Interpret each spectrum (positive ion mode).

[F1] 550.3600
55.0548  265 C4H7+; 67.0546  181 C5H7+; 69.0702  133 C5H9+; 79.0545  160 C6H7+; 81.0701  205 C6H9+; 83.0857  627 C6H11+; 93.0701  166 C7H9+; 95.0856  149 C7H11+; 97.1012  707 C7H13+; 99.0441  135 C5H7O2+; 107.0856  317 C8H11+; 111.0805  350 C7H11O+; 125.0961  999; 129.0910  246 C7H13O2+; 143.1067  231 C8H15O2+; 153.0912  135 C9H13O2+; 171.1017  135 C9H15O3+; 175.0967  281 C8H15O4+; 189.1121  630 C9H17O4+; 217.1435  317 C11H21O4+; 227.1279  380 C12H19O4+; 245.1381  342 C12H21O5+; 335.1832  175; 345.2280  186 C18H33O6+; 355.2118  202; 373.2226  449 C19H33O7+; 387.2378  353 C20H35O7+; 515.3245  145 C27H47O9+ (H2O + NH3 lost)
-> Best ion formula, uncertain: C27H52NO10+. This ion alone may not settle the call. Retention time: 3.4 min.

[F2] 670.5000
57.0341  751 C3H5O+; 57.0705  104 C4H9+; 59.0497  999 C3H7O+; 67.0546  80 C5H7+; 71.0857  109 C5H11+; 79.0545  65 C6H7+; 81.0700  114 C6H9+; 87.0443  115 C4H7O2+; 89.0599  159; 95.0854  161 C7H11+; 97.0652  97 C6H9O+; 97.1009  112 C7H13+; 107.0854  90 C8H11+; 109.1014  72 C8H13+; 115.0756  74 C6H11O2+; 117.0909  145 C6H13O2+; 119.0857  404 C9H11+; 149.0965  110 C10H13O+; 151.1120  87 C10H15O+; 157.1230  98 C9H17O2+; 167.1066  111 C10H15O2+; 225.0440  69; 225.1399  64; 407.3675  72 C30H47+; 447.3491  108 C28H47O4+
-> Best ion formula, uncertain: C39H69NNaO6+. This ion alone may not settle the call. Retention time: 6.0 min.

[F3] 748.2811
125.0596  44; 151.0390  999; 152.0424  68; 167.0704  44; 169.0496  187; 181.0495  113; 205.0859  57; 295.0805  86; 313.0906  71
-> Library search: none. Tentative formulas, best first: C36H46NO16+ 0.35. Retention time: 2.6 min.

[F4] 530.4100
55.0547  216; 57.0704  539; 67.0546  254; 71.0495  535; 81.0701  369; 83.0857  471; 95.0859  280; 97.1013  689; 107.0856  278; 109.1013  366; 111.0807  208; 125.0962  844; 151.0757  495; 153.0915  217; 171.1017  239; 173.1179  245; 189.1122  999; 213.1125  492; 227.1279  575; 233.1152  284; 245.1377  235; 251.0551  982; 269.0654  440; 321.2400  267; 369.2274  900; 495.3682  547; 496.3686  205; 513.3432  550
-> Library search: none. No confident formula. Fragments with one fitting formula: 173.1179 C9H17O3+, 111.0807 C7H11O+, 109.1013 C8H13+, 107.0856 C8H11+, 97.1013 C7H13+, 95.0859 C7H11+, 83.0857 C6H11+, 81.0701 C6H9+, 71.0495 C4H7O+, 67.0546 C5H7+, 57.0704 C4H9+, 55.0547 C4H7+. Retention time: 5.3 min.

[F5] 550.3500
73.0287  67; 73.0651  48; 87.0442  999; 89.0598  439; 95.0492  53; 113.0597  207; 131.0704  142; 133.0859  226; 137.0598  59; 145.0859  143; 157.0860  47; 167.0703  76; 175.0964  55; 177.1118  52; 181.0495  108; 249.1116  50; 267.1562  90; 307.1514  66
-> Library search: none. No confident formula. Fragments with one fitting formula: 89.0598 C4H9O2+, 87.0442 C4H7O2+, 73.0287 C3H5O2+. Often a marker: 89.0598 (polyethylene glycol unit); isomers are possible. Retention time: 2.1 min.

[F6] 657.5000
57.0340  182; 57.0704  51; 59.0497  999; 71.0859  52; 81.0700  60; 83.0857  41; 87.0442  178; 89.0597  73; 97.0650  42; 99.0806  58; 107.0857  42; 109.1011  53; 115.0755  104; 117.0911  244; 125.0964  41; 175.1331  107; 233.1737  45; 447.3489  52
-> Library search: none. Tentative formulas, best first: C41H70O4P+ 0.16. Fragments with one fitting formula: 109.1011 C8H13+, 99.0806 C6H11O+, 89.0597 C4H9O2+, 87.0442 C4H7O2+, 81.0700 C6H9+, 71.0859 C5H11+, 59.0497 C3H7O+, 57.0704 C4H9+, 57.0340 C3H5O+. Retention time: 5.4 min.

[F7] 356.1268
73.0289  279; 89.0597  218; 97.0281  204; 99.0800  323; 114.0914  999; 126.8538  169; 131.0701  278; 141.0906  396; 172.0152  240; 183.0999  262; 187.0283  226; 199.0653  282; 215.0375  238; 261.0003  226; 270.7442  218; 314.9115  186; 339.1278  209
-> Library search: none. Tentative formulas, best first: C15H22N3O5S+ 0.14. Fragments with one fitting formula: 89.0597 C4H9O2+, 73.0289 C3H5O2+. Often a marker: 89.0597 (polyethylene glycol unit); isomers are possible. Retention time: 1.1 min.

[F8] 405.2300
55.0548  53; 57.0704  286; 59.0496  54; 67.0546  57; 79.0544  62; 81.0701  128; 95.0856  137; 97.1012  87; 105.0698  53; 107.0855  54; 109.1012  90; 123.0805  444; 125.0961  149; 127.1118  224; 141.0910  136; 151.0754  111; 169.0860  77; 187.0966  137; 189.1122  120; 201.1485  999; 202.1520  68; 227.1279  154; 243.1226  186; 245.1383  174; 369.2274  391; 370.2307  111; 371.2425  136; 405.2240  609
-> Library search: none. Tentative formulas, best first: C20H37O6S+ 0.09. Losses from the precursor: H2S to 371.2425. Fragments with one fitting formula: 109.1012 C8H13+, 107.0855 C8H11+, 105.0698 C8H9+, 97.1012 C7H13+, 95.0856 C7H11+, 81.0701 C6H9+, 79.0544 C6H7+, 67.0546 C5H7+, 59.0496 C3H7O+, 57.0704 C4H9+, 55.0548 C4H7+. Retention time: 3.8 min.

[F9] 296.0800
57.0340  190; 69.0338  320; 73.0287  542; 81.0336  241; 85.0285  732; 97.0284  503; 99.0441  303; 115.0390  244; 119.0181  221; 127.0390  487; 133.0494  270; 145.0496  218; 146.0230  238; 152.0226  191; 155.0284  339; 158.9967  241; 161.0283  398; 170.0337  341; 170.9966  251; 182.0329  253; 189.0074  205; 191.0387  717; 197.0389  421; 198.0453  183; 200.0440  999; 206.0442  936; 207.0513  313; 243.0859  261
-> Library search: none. No confident formula. Fragments with one fitting formula: 115.0390 C5H7O3+, 85.0285 C4H5O2+, 73.0287 C3H5O2+, 69.0338 C4H5O+, 57.0340 C3H5O+. Retention time: 0.3 min.

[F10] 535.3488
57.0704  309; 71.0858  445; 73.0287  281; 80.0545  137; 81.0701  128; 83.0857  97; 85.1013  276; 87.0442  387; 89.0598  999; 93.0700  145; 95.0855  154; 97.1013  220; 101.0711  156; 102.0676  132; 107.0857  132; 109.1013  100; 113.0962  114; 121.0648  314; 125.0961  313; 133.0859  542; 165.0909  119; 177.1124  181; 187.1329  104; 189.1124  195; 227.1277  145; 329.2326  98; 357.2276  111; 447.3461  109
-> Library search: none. Tentative formulas, best first: C27H51O10+ 0.45. Fragments with one fitting formula: 109.1013 C8H13+, 107.0857 C8H11+, 101.0711 C4H9N2O+, 97.1013 C7H13+, 95.0855 C7H11+, 93.0700 C7H9+, 89.0598 C4H9O2+, 87.0442 C4H7O2+, 85.1013 C6H13+, 83.0857 C6H11+, 81.0701 C6H9+, 73.0287 C3H5O2+, 71.0858 C5H11+, 57.0704 C4H9+. Often a marker: 89.0598 (polyethylene glycol unit); isomers are possible. Retention time: 4.2 min.

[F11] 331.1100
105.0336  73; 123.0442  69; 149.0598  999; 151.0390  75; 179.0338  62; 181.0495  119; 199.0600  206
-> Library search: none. Tentative formulas, best first: C11H20N2NaO8+ 0.13. Fragments with one fitting formula: 123.0442 C7H7O2+. Retention time: 0.4 min.

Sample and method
Species: Homo sapiens
Mass spectrometer: Q Exactive
Extract: ethanol-water (9:1)
Material: arm skin swab
Method: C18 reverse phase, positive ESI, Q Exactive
Time: day 7
Accession: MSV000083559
